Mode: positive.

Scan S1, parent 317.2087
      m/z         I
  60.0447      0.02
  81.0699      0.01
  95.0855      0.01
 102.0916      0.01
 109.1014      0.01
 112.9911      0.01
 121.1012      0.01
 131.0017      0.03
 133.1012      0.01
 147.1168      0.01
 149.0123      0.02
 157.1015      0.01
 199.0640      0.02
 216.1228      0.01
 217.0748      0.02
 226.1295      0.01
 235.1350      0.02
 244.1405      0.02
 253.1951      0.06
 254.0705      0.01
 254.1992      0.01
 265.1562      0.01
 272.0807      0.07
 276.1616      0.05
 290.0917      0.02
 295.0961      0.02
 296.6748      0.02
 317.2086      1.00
Ion formula probably C18H30NaO3+. A better scan would help confirm this. Eluted at 6.7 min.

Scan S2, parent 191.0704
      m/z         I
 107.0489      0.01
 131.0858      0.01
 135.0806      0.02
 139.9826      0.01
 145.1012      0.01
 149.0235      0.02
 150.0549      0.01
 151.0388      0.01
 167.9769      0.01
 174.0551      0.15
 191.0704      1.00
Likely calcium adduct ion: CaC5H15N2O3+. Eluted at 6.7 min.

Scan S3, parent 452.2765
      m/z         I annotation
  56.0498      0.04  C3H6N+
  74.0600      0.03 C3H8NO+
  81.0700      0.06   C6H9+
  89.0597      0.03
  93.0696      0.03   C7H9+
  95.0854      0.03  C7H11+
 102.0550      0.04 C4H8NO2+
 105.0699      0.04   C8H9+
 107.0858      0.04  C8H11+
 109.1011      0.03  C8H13+
 145.1011      0.06 C11H13+
 147.1166      0.03 C11H15+
 159.1167      0.06 C12H15+
 173.1328      0.06 C13H17+
 201.1641      0.11 C15H21+
 229.1950      0.10 C17H25+
 236.0892      0.13 C10H15NNaO4+
 239.1796      0.07 C18H23+
 251.1794      0.11 C19H23+
 253.1950      0.05 C19H25+
 257.1897      0.29 C18H25O+
 258.1931      0.03
 279.1741      0.10 C20H23O+
 297.1854      0.04 C20H25O2+
 380.2195      0.03 C22H31NNaO3+ loss of C4H8O
 398.2322      0.06
 434.2667      0.11 C26H37NNaO3+ loss of H2O
 452.2776      1.00 C26H39NNaO4+ (precursor)
C26H39NNaO4+; most likely C26H39NO4 as [M+Na]+. No structure assigned. A better scan would help confirm this. Eluted at 6.7 min.

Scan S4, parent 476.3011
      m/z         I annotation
 135.0805      0.23 C9H11O+
 161.0962      0.03
 173.0962      0.11 C12H13O+
 191.1067      1.00 C12H15O2+
 192.1101      0.08
 309.2061      0.07 C18H29O4+
 323.1642      0.04
[M+NH4]+ of C27H38O6, probably CCCCOCCOCC(O)COc1ccc(C(C)(C)c2ccc(OCC3CO3)cc2)cc1. Class: Benzene and substituted derivatives. Eluted at 6.7 min.
Candidates for C27H38O6 [M+NH4]+, with the chance of each: CCCCOCCOCC(O)COc1ccc(C(C)(C)c2ccc(OCC3CO3)cc2)cc1 78%; none of these 22%

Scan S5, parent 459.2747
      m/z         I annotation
 135.0805      0.29 C9H11O+
 161.0961      0.03
 173.0962      0.14 C12H13O+
 191.1067      1.00 C12H15O2+
 192.1101      0.08
 235.1327      0.04
 309.2059      0.04 C18H29O4+
 323.1642      0.04
[M+H]+ of C27H38O6, probably CCCCOCCOCC(O)COc1ccc(C(C)(C)c2ccc(OCC3CO3)cc2)cc1. Eluted at 6.7 min.
Candidates for C27H38O6 [M+H]+, with the chance of each: CCCCOCCOCC(O)COc1ccc(C(C)(C)c2ccc(OCC3CO3)cc2)cc1 71%; none of these 29%

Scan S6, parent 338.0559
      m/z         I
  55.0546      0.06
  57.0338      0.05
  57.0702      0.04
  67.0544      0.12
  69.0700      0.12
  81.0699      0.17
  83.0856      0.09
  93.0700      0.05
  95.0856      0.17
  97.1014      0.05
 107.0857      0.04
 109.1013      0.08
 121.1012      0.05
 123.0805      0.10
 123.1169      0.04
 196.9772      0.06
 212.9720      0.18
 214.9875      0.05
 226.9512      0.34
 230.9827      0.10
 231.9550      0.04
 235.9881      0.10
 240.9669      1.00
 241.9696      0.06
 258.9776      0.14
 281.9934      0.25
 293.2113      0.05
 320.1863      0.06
Reads as inorganic or metal-containing ion. Eluted at 6.7 min.

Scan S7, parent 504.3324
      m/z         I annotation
  57.0703      0.21   C4H9+
  67.0546      0.23   C5H7+
  69.0701      0.28   C5H9+
  81.0699      0.41   C6H9+
  84.0809      0.29 C5H10N+
  86.0602      0.24 C4H8NO+
  95.0857      0.24  C7H11+
 102.0914      0.75 C5H12NO+
 109.1014      0.15  C8H13+
 119.0855      0.15  C9H11+
 121.1015      0.17
 123.1171      0.54  C9H15+
 135.0808      0.23 C9H11O+
 161.1326      0.20 C12H17+
 177.0885      0.65
 184.1694      0.16 C11H22NO+
 191.1068      1.00 C12H15O2+
 202.1075      0.57 C9H16NO4+
 207.0997      0.37
 253.1416      0.14
 283.2631      0.40 C18H35O2+
 308.2945      0.37 C20H38NO+
 320.2225      0.29 C19H30NO3+
 340.3213      0.67 C21H42NO2+
 343.2274      0.23 C22H31O3+
 463.2853      0.19
 468.2732      0.22
 504.3392      0.43
Ion formula probably C29H46NO6+. A better scan would help confirm this. Eluted at 6.7 min.

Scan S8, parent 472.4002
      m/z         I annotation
  56.0499      0.04
  57.0703      0.04
  60.0447      0.92 C2H6NO+
  67.0544      0.03
  69.0701      0.05   C5H9+
  74.0602      0.04 C3H8NO+
  81.0700      0.06   C6H9+
  83.0855      0.05  C6H11+
  93.0700      0.04
  95.0857      0.07  C7H11+
  97.1013      0.03
 109.1014      0.05  C8H13+
 121.1013      0.04
 150.0550      0.04 C8H8NO2+
 177.0886      0.05
 198.1492      0.14 C11H20NO2+
 207.0991      0.03
 216.1596      0.73 C11H22NO3+
 217.1632      0.05
 252.2691      0.03
 264.2685      0.04 C18H34N+
 270.2792      0.06 C17H36NO+
 282.2793      0.39 C18H36NO+
 283.2827      0.04
 300.2898      0.49 C18H38NO2+
 301.2928      0.05
 454.3885      0.07 C27H52NO4+ loss of H2O
 472.3999      1.00 C27H54NO5+ (precursor)
A weak lead: Cer 27:1;O4, C27H53NO5, [M+H]+. Eluted at 6.7 min.

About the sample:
Organism or sample type: Alternaria
Acquired on: Q Exactive
Study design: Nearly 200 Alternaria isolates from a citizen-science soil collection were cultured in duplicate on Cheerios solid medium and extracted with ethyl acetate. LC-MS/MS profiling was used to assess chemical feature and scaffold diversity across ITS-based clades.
Time: 3 weeks
Method: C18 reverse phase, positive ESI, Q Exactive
Material: fungal culture extract
Extract: ethyl acetate
Title: Chemical and Genetic Fungal Diversity
